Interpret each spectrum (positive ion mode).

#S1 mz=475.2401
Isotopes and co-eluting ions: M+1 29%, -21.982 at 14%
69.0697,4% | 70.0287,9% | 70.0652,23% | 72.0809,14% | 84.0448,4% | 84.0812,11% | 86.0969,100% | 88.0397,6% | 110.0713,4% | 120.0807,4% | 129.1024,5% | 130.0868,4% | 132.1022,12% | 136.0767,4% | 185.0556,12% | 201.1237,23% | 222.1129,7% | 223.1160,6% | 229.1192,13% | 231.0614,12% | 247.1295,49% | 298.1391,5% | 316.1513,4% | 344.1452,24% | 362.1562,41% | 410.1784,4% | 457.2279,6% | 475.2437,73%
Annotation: Candidate ion formulas, none certain: C20H35N4O9+ (score 0.53, explains 97%). The first would be C20H34N4O9 as [M+H]+. If C20H35N4O9+: fragment formulas: 362.1562 C14H24N3O8+, 344.1452 C14H22N3O7+, 316.1513 C13H22N3O6+, 298.1391 C13H20N3O5+, 247.1295 C10H19N2O5+, 231.0614 C8H11N2O6+, 229.1192 C10H17N2O4+, 222.1129 C12H16NO3+, 201.1237 C9H17N2O3+, 185.0556 C7H9N2O4+, 132.1022 C6H14NO2+, 129.1024 C6H13N2O+, 120.0807 C8H10N+, 110.0713 C5H8N3+, 88.0397 C3H6NO2+, 86.0969 C5H12N+, 84.0812 C5H10N+, 84.0448 C4H6NO+, 72.0809 C4H10N+, 70.0652 C4H8N+, 70.0287 C3H4NO+, 69.0697 C5H9+. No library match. tR 402 s. Collision energy 30.

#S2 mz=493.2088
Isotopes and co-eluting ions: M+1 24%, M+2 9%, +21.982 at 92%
229.0976,94% = C13H13N2O2+ | 247.1081,100% = C13H15N2O3+
Annotation: Tentative composition C26H29N4O6+. tR 404 s. Collision energy 30.

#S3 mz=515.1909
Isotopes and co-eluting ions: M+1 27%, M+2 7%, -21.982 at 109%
269.0900,100% = C13H14N2NaO3+
Annotation: Tentative composition C26H28N4NaO6+. This ion alone may not settle the call. tR 405 s. Collision energy 30.

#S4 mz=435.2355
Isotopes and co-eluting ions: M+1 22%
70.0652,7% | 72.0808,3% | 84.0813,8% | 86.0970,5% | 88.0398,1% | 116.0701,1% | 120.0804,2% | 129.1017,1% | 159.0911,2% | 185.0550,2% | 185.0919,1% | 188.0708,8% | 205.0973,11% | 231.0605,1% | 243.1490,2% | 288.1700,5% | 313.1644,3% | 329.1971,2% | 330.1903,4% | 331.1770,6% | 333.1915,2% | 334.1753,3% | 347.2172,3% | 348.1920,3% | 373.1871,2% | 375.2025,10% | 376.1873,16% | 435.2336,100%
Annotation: Small ions: 120.0804 C8H10N+, 88.0398 C3H6NO2+, 86.0970 C5H12N+, 84.0813 C5H10N+, 72.0808 C4H10N+, 70.0652 C4H8N+. Possible markers: 86.0970 (leucine or isoleucine immonium), 84.0813 (lysine or pipecolate immonium), 70.0652 (proline immonium). No confident formula. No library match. tR 412 s. Collision energy 30.

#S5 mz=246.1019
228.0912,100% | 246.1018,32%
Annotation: Mass differences fit H2O to 228.0912. No confident formula. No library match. tR 406 s. Collision energy 30.

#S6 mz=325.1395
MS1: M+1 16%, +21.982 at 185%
56.0498,3% | 69.0336,9% = C4H5O+ | 70.0652,8% = C4H8N+ | 71.0492,7% = C4H7O+ | 72.0809,4% = C4H10N+ | 81.0341,14% = C5H5O+ | 84.0449,3% | 84.0815,10% = C5H10N+ | 86.0970,15% = C5H12N+ | 99.0443,7% = C5H7O2+ | 175.0872,7% = C10H11N2O+ (C5H10O5 lost) | 191.0817,100% = C10H11N2O2+ (piece *n1c(=O)c(=O)[nH]c2cc(C)c(C)cc21) | 289.1178,4% | 307.1290,57% = C15H19N2O5+ (H2O lost) | 325.1392,96% = precursor
Annotation: [M+H]+ of C15H20N2O6, probably Quinoxalinedione + 2Methyl +, Cc1cc2[nH]c(=O)c(=O)n(CC(O)C(O)C(O)CO)c2cc1C. Likely class: Diazanaphthalenes. tR 409 s. Collision energy 30.
Ranked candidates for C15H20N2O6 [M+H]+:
- Quinoxalinedione + 2Methyl +, Cc1cc2[nH]c(=O)c(=O)n(CC(O)C(O)C(O)CO)c2cc1C (0.82)
- other (0.18)

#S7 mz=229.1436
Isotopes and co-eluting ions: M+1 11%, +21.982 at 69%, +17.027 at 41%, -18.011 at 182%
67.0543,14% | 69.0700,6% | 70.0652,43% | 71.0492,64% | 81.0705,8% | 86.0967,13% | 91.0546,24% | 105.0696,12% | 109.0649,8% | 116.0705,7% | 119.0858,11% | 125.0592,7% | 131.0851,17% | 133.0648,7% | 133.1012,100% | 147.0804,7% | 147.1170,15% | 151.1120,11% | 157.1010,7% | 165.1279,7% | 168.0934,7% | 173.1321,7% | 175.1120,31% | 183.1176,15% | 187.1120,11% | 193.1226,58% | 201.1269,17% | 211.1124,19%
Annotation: Mass differences fit 2 H2O to 193.1226, 3 H2O to 175.1120. Small ions: 165.1279 C11H17O+, 151.1120 C10H15O+, 109.0649 C7H9O+, 86.0967 C5H12N+, 81.0705 C6H9+, 71.0492 C4H7O+, 70.0652 C4H8N+, 69.0700 C5H9+, 67.0543 C5H7+. Possible markers: 70.0652 (proline immonium). No confident formula. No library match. tR 413 s. Collision energy 30.

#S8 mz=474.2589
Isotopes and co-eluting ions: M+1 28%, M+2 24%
70.0651,15% = C4H8N+ | 72.0808,25% = C4H10N+ | 84.0449,9% = C4H6NO+ | 84.0812,12% = C5H10N+ | 86.0969,36% = C5H12N+ | 102.0551,5% = C4H8NO2+ | 110.0714,5% = C5H8N3+ | 116.0709,4% = C5H10NO2+ | 123.0442,6% = C7H7O2+ | 129.1025,6% = C6H13N2O+ | 130.0867,3% = C6H12NO2+ | 133.0611,4% = C4H9N2O3+ | 136.0757,3% = C8H10NO+ | 165.0551,8% = C9H9O3+ | 201.1238,5% = C9H17N2O3+ | 209.8469,4% | 222.1128,48% = C12H16NO3+ | 229.1186,5% = C10H17N2O4+ | 236.1293,6% = C13H18NO3+ | 244.0940,8% = C9H14N3O5+ | 246.1460,8% = C10H20N3O4+ | 280.1292,3% = C13H18N3O4+ (C12H18O2 lost) | 297.1556,3% | 315.1643,3% | 325.1516,4% | 343.1618,9% | 457.2327,11% = C25H33N2O6+ (NH3 lost) | 474.2609,100% = precursor
Annotation: [M+H]+ of C25H35N3O6; probably Di-dihydrocaffeoyl spermidine, O=C(CCc1ccc(O)c(O)c1)NCCCCNCCCNC(=O)CCc1ccc(O)c(O)c1 or a near isomer. tR 402 s. Collision energy 30.
Ranked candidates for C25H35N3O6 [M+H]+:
- Di-dihydrocaffeoyl spermidine, O=C(CCc1ccc(O)c(O)c1)NCCCCNCCCNC(=O)CCc1ccc(O)c(O)c1 (0.49)
- NCCCNCCCCN(C(=O)CCc1ccc(O)c(O)c1)C(=O)CCc1ccc(O)c(O)c1 (0.05)
- NCCCCN(CCCNC(=O)CCc1ccc(O)c(O)c1)C(=O)CCc1ccc(O)c(O)c1 (0.04)
- NCCCN(CCCCNC(=O)CCc1ccc(O)c(O)c1)C(=O)CCc1ccc(O)c(O)c1 (0.03)
- other (0.39)

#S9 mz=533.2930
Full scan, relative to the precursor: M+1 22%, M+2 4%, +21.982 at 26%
60.0448,5% = C2H6NO+ | 70.0652,20% = C4H8N+ | 72.0808,100% = C4H10N+ | 84.0813,13% = C5H10N+ | 86.0969,33% = C5H12N+ | 110.0601,7% = C6H8NO+ | 116.0707,5% = C5H10NO2+ | 129.1023,6% = C6H13N2O+ | 145.0611,7% = C5H9N2O3+ | 173.1285,48% = C8H17N2O2+ | 187.1091,7% | 201.1235,28% = C9H17N2O3+ | 203.1381,8% | 211.0263,5% | 213.1240,10% = C10H17N2O3+ | 226.1183,8% = C10H16N3O3+ | 244.1298,20% = C10H18N3O4+ | 290.1711,23% = C12H24N3O5+ | 309.1559,6% = C14H21N4O4+ | 312.1904,5% | 313.1501,18% | 327.1669,17% = C14H23N4O5+ | 331.1604,25% | 398.2406,13% = C18H32N5O5+ (C4H9NO4 lost) | 416.2506,18% = C18H34N5O6+ (C4H7NO3 lost) | 426.2354,47% = C19H32N5O6+ (C3H9NO3 lost) | 444.2460,29% = C19H34N5O7+ (C3H7NO2 lost) | 533.2961,30% = precursor
Annotation: Tentative composition C22H41N6O9+. tR 413 s. Collision energy 30.

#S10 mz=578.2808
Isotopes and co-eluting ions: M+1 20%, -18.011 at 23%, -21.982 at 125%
56.0497,4% = C3H6N+ | 70.0652,15% = C4H8N+ | 72.0809,5% = C4H10N+ | 84.0448,10% = C4H6NO+ | 84.0810,5% = C5H10N+ | 86.0968,8% = C5H12N+ | 101.0711,3% = C4H9N2O+ | 102.0550,7% = C4H8NO2+ | 104.0526,2% | 110.0713,12% = C5H8N3+ | 116.0704,5% = C5H10NO2+ | 120.0809,21% = C8H10N+ | 129.1024,6% = C6H13N2O+ | 138.0529,3% = C5H9NNaO2+ | 187.0715,7% = C7H11N2O4+ | 210.7744,4% | 237.1205,2% | 277.1188,2% = C14H17N2O4+ | 294.1423,3% = C12H21N3NaO4+ | 326.1307,3% = C9H20N5O8+ | 338.1689,5% = C14H25N3NaO5+ | 340.1482,2% = C13H23N3NaO6+ | 384.1726,2% = C12H26N5O9+ (C13H15Na lost) | 437.2014,6% = C18H30N4NaO7+ (C7H11NO2 lost) | 481.2268,10% = C20H34N4NaO8+ (C5H7NO lost) | 534.2531,3% = C23H37N5NaO8+ (C2H4O lost) | 560.2646,3% | 578.2802,100% = precursor
Annotation: Ion C25H41N5NaO9+, likely [M+Na]+ of C25H41N5O9; structure open. A better scan would help confirm this. tR 409 s. Collision energy 30.

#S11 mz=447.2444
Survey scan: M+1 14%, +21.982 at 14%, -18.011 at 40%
60.0446,3% | 69.0701,3% | 70.0652,7% = C4H8N+ | 72.0808,8% = C4H10N+ | 84.0813,7% = C5H10N+ | 86.0969,100% = C5H12N+ | 120.0806,4% = C8H10N+ | 129.1018,5% = C6H13N2O+ | 155.1178,3% | 201.1236,43% = C9H17N2O3+ | 219.1342,38% = C9H19N2O4+ | 229.1186,31% = C10H17N2O4+ | 297.1813,8% = C15H25N2O4+ (C4H10N2O4 lost) | 342.2027,16% = C16H28N3O5+ (C3H7NO3 lost)
Annotation: Tentatively Asp-Leu-Leu-Ser, CC(C)CC(NC(=O)C(N)CC(=O)O)C(=O)NC(CC(C)C)C(=O)NC(CO)C(=O)O or a related isomer (C19H34N4O8, [M+H]+). tR 414 s. Collision energy 30.

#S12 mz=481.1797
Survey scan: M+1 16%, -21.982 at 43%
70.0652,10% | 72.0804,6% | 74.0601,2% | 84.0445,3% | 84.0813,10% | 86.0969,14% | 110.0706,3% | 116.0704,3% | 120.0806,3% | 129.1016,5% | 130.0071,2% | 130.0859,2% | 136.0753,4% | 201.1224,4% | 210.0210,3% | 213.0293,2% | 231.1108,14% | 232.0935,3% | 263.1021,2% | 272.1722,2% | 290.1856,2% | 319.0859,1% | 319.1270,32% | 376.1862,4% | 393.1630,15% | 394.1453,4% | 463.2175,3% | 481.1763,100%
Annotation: Mass differences fit C6H10O5 to 319.1270. Small ions: 136.0753 C8H10NO+, 130.0859 C6H12NO2+, 120.0806 C8H10N+, 116.0704 C5H10NO2+, 86.0969 C5H12N+, 84.0813 C5H10N+, 84.0445 C4H6NO+, 74.0601 C3H8NO+, 72.0804 C4H10N+, 70.0652 C4H8N+. Possible markers: 86.0969 (leucine or isoleucine immonium), 84.0813 (lysine or pipecolate immonium), 70.0652 (proline immonium). No confident formula. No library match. tR 403 s. Collision energy 30.

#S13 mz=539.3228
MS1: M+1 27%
59.9226,3% | 70.0652,9% = C4H8N+ | 72.0808,7% = C4H10N+ | 74.0601,2% = C3H8NO+ | 84.0451,3% = C4H6NO+ | 84.0814,8% = C5H10N+ | 86.0970,6% = C5H12N+ | 110.0711,3% = C5H8N3+ | 112.1118,10% = C7H14N+ | 116.0708,3% = C5H10NO2+ | 129.1021,4% = C6H13N2O+ | 129.1388,13% = C7H17N2+ | 147.0443,12% = C9H7O2+ | 155.1187,5% = C8H15N2O+ | 159.0769,3% = C6H11N2O3+ | 191.0705,17% = C11H11O3+ | 201.1244,3% = C9H17N2O3+ | 229.0965,3% = C13H13N2O2+ | 229.2036,2% | 230.1132,5% = C9H16N3O4+ | 247.1091,3% | 247.1442,2% = C14H19N2O2+ | 248.1305,14% = C17H16N2+• | 319.2038,6% = C21H25N3+• | 360.2284,4% = C20H30N3O3+ (C10H13NO2 lost) | 375.2392,2% = C20H31N4O3+ (C10H12O2 lost) | 393.2872,2% = C21H37N4O3+ (C9H6O2 lost) | 539.3253,100% = precursor
Annotation: Ion C30H43N4O5+, likely [M+H]+ of C30H42N4O5; structure open. tR 402 s. Collision energy 30.
Ranked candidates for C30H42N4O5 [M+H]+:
- COc1ccc(C=CC(=O)N2CCCCNCCCNC(c3ccc(O)cc3)CC(=O)NCCC2)cc1OC (in silico) (0.11)
- other (0.89)

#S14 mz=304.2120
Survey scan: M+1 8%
55.0544,7% = C4H7+ | 70.0651,25% | 72.0808,100% | 84.0813,32% | 86.0968,21% | 111.1166,8% = C8H15+ (C7H15NO5 lost) | 120.0809,15% | 126.8492,7% | 129.1019,10% | 130.0653,8% | 188.0711,42% | 205.0969,49% | 209.1183,9% = C12H17O3+ (C3H13NO2 lost) | 209.9513,10% | 209.9699,9% | 269.1753,31% = C15H25O4+ (H2O + NH3 lost) | 287.1386,11%
Annotation: Tentative composition C15H30NO5+. A better scan would help confirm this. tR 412 s. Collision energy 30.

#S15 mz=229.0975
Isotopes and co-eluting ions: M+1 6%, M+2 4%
99.0524,2% | 141.0703,1% = C11H9+ (C2H4N2O2 lost) | 168.0810,1% = C12H10N+ (CH3NO2 lost) | 169.0651,1% = C12H9O+ (CH4N2O lost) | 186.0919,2% = C12H12NO+ (HNCO lost) | 201.1027,2% = C12H13N2O+ (CO lost) | 211.0869,2% = C13H11N2O+ (H2O lost) | 229.0975,100% = precursor
Annotation: Tentative composition C13H13N2O2+. A better scan would help confirm this. tR 404 s. Collision energy 30.
Ranked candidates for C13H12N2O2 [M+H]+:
- CC1=NC(C(=O)O)Cc2c1[nH]c1ccccc21 (0.20)
- other (0.80)

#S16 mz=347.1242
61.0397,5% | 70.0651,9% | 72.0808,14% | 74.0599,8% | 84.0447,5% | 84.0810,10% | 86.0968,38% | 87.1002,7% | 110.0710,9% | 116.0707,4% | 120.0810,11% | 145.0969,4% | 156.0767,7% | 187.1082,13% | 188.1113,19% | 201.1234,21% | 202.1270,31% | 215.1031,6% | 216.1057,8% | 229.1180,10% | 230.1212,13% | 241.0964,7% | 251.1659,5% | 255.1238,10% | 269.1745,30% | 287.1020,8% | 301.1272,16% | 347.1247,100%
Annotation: Ion formula C17H19N2O6+; adduct and structure open. A better scan would help confirm this. The spectrum may be mixed. tR 410 s. Collision energy 30.

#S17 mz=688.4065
57.9920,13% = CNO2+ | 70.0652,100% = C4H8N+ | 72.0806,27% = C4H10N+ | 84.0450,23% = C4H6NO+ | 84.0813,46% = C5H10N+ | 86.0969,89% = C5H12N+ | 110.0713,17% = C5H8N3+ | 116.0713,16% = C5H10NO2+ | 120.0792,17% | 129.1025,19% = C6H13N2O+ | 173.1292,18% = C8H17N2O2+ | 209.0790,17% = C7H9N6O2+ | 209.8463,34% | 272.2126,20% = C17H26N3+ | 465.9427,17% | 537.4827,17% | 582.9332,18%
Annotation: Tentative composition C31H58N7O8S+. A better scan would help confirm this. tR 409 s. Collision energy 30.
Ranked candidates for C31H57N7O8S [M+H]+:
- CCC(C)C(NC(=O)C(NC(=O)C(N)C(C)C)C(C)O)C(=O)NC(CCSC)C(=O)N1CCCC1C(=O)NC(CCCCN)C(=O)O (0.13)
- other (0.87)

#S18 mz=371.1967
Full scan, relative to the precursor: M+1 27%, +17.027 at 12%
58.0653,3% = C3H8N+ | 60.0810,7% = C3H10N+ | 70.0651,9% = C4H8N+ | 72.0807,5% = C4H10N+ | 84.0451,2% = C4H6NO+ | 84.0814,7% = C5H10N+ | 86.0969,17% = C5H12N+ | 105.0697,4% = C8H9+ | 110.0714,3% | 116.0707,2% = C5H10NO2+ | 120.0805,3% = C8H10N+ | 129.1024,4% = C6H13N2O+ | 130.0871,2% = C6H12NO2+ | 131.0494,3% = C9H7O+ | 136.0757,8% = C8H10NO+ | 141.1025,2% = C7H13N2O+ | 147.1129,3% = C6H15N2O2+ | 157.1338,9% = C8H17N2O+ | 162.0550,19% = C9H8NO2+ | 165.0551,3% = C9H9O3+ | 182.0819,3% = C9H12NO3+ (C12H15NO lost) | 208.0607,4% = C10H10NO4+ (C11H17N lost) | 208.8184,4% | 266.1184,3% = C17H16NO2+ (C4H11NO2 lost) | 284.1279,2% = C17H18NO3+ (C4H9NO lost) | 315.2037,5% | 326.1703,3% | 371.1972,100% = precursor
Annotation: Ion C21H27N2O4+, likely [M]+ of C21H27N2O4; structure open. tR 414 s. Collision energy 30.
Ranked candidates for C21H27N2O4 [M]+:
- C[N+](C)(C)C(Cc1ccccc1)C(=O)NC(Cc1ccc(O)cc1)C(=O)O (in silico) (0.19)
- other (0.81)

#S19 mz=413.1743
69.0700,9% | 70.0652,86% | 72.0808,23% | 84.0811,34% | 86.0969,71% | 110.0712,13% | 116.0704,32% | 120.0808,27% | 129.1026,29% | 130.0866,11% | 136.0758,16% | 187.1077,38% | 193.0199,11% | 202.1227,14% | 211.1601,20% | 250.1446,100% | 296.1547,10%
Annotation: Small ions: 136.0758 C8H10NO+, 130.0866 C6H12NO2+, 129.1026 C6H13N2O+, 120.0808 C8H10N+, 116.0704 C5H10NO2+, 110.0712 C5H8N3+, 86.0969 C5H12N+, 84.0811 C5H10N+, 72.0808 C4H10N+, 70.0652 C4H8N+, 69.0700 C5H9+. Possible markers: 136.0758 (tyrosine immonium), 120.0808 (phenylalanine immonium), 86.0969 (leucine or isoleucine immonium). Candidate ion formulas, none certain: C19H29N2O6S+ (score 0.36, explains 91%). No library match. The spectrum may be mixed. tR 407 s. Collision energy 30.

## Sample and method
Instrument: Thermo Q Exactive Orbitrap
Study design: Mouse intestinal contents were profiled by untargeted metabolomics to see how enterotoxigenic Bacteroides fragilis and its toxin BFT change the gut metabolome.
Run type: pooled QC
Sample: chromatography: Reversed phase; Thermo Hypersil GOLD aQ (100 x 2.1mm,1.9um); material: Feces
Project: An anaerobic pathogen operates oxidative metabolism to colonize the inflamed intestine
